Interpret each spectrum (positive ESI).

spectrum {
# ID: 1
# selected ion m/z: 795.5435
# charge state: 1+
57.070[7] C4H9+
71.086[5] C5H11+
85.101[4] C6H13+
87.044[4] C4H7O2+
89.060[13] C4H9O2+
90.063[4]
93.070[3] C7H9+
109.101[4] C8H13+
133.086[7]
795.544[100] C39H80NaO14+ precursor
}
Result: Likely formula C39H80O14 ([M+Na]+, ion C39H80NaO14+). Likely class: Organooxygen compounds. Another ion of the same compound would help confirm this. Retention 4.5 min.

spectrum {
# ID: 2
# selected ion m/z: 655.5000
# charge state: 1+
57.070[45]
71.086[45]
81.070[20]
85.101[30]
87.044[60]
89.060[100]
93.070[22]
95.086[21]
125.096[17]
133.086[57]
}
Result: Fragments with one fitting formula: 95.086 C7H11+, 93.070 C7H9+, 89.060 C4H9O2+, 87.044 C4H7O2+, 85.101 C6H13+, 81.070 C6H9+, 71.086 C5H11+, 57.070 C4H9+. Commonly read as 89.060 (polyethylene glycol unit), though other structures fit. Ranked ion formulas (unconfirmed): C34H71O11+ (97% of fragment height). Retention 4.9 min.

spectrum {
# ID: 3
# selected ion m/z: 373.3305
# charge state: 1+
69.070[46] C5H9+
81.070[82] C6H9+
83.086[63] C6H11+
95.086[85] C7H11+
97.101[70] C7H13+
109.101[57] C8H13+
121.101[45]
133.101[45]
273.257[100] C20H33+
291.268[79] C20H35O+ (loss of C2H10O3)
}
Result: Tentatively 11,14-dihydroxydocosanoic acid, CCCCCCCCC(O)CCC(O)CCCCCCCCCC(=O)O or a related isomer (C22H44O4, [M+H]+). Likely class: Fatty Acyls. Retention 4.9 min.

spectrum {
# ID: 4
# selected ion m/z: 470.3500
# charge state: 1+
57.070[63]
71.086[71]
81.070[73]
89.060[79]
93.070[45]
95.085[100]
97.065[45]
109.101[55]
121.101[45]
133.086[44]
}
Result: Fragments with one fitting formula: 109.101 C8H13+, 95.085 C7H11+, 93.070 C7H9+, 89.060 C4H9O2+, 81.070 C6H9+, 71.086 C5H11+, 57.070 C4H9+. Commonly read as 89.060 (polyethylene glycol unit), though other structures fit. Ranked ion formulas (unconfirmed): C26H48NO6+ (100% of fragment height). Retention 5.1 min.

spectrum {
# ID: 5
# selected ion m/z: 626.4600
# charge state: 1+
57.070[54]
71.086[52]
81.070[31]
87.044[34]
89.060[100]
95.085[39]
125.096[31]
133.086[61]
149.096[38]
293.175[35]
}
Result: Fragments with one fitting formula: 95.085 C7H11+, 89.060 C4H9O2+, 87.044 C4H7O2+, 81.070 C6H9+, 71.086 C5H11+, 57.070 C4H9+. Commonly read as 89.060 (polyethylene glycol unit), though other structures fit. Ranked ion formulas (unconfirmed): C35H64NO8+ (100% of fragment height). Retention 5.1 min.

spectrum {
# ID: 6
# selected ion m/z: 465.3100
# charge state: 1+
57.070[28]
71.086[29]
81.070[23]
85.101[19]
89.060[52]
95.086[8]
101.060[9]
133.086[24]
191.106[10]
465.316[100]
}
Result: Fragments with one fitting formula: 95.086 C7H11+, 89.060 C4H9O2+, 85.101 C6H13+, 81.070 C6H9+, 71.086 C5H11+, 57.070 C4H9+. Commonly read as 89.060 (polyethylene glycol unit), though other structures fit. Retention 5.2 min.

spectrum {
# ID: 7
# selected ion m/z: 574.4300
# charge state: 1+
95.086[27] C7H11+
163.112[39] C11H15O+
181.122[37] C11H17O2+
191.107[34] C12H15O2+
227.128[48] C12H19O4+
245.138[35] C12H21O5+
283.153[61] C15H23O5+
301.164[35] C15H25O6+
313.273[100] C19H37O3+
539.394[55] C31H55O7+ (loss of H2O + NH3)
}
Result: Tentative composition C31H60NO8+. Retention 5.2 min.

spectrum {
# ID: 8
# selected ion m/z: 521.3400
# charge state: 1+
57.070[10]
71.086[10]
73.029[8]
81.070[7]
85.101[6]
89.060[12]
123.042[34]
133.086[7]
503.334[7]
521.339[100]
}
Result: Fragments with one fitting formula: 89.060 C4H9O2+, 85.101 C6H13+, 81.070 C6H9+, 73.029 C3H5O2+, 71.086 C5H11+, 57.070 C4H9+. Commonly read as 89.060 (polyethylene glycol unit), though other structures fit. Retention 5.3 min.

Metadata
Organism or sample type: Homo sapiens
Instrument: Q Exactive
Extract: ethanol-water (9:1)
Method: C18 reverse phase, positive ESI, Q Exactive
Material: oral cavity swab
Time: day 1
